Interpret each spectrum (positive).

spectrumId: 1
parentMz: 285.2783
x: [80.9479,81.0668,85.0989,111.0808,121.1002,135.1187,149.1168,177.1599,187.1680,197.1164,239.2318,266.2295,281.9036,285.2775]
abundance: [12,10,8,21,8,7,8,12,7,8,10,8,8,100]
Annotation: Likely formula C18H36O2 ([M+H]+, ion C18H37O2+). Observed at 8.1 min.

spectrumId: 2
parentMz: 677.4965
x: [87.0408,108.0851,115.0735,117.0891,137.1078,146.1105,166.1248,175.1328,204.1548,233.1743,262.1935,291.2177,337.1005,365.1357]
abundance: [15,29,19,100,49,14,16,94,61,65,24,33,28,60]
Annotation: Ion formula probably C40H69O8+. This scan alone may not settle the call. Observed at 8.0 min.

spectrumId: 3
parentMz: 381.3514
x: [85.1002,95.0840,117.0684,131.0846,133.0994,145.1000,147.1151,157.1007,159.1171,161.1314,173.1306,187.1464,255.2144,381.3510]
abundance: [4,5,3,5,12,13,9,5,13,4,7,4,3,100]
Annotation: Ion formula probably C28H45+. This scan alone may not settle the call. Observed at 8.1 min.

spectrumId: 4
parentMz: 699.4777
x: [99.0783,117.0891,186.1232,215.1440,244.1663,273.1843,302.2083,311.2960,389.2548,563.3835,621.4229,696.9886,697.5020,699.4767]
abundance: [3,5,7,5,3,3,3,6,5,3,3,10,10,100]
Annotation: Ion formula probably C40H68NaO8+. This ion alone may not settle the call. Observed at 8.1 min.

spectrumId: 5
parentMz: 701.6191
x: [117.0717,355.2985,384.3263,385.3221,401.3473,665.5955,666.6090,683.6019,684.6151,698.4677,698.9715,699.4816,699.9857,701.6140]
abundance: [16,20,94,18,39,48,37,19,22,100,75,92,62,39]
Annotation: Ion formula probably C44H81N2O4+. Observed at 8.2 min.

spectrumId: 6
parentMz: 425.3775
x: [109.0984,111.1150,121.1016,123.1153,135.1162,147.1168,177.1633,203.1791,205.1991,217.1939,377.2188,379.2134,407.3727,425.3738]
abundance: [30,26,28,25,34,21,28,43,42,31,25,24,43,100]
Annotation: The ion is C30H49O+. Observed at 8.1 min.

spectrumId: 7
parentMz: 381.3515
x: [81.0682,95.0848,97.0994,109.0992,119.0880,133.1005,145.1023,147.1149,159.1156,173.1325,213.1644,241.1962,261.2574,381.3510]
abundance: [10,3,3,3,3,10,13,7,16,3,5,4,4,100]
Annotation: Ion formula probably C28H45+. This scan alone may not settle the call. Observed at 8.1 min.

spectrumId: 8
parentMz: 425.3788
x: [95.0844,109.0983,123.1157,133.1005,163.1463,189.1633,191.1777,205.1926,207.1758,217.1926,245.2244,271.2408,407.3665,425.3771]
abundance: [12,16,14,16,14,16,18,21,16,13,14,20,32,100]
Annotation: The ion is C30H49O+. Observed at 8.1 min.

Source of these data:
Organism or sample type: Homo sapiens
Mass spectrometer: maXis
Material: feces
Study: Danone fermentation study
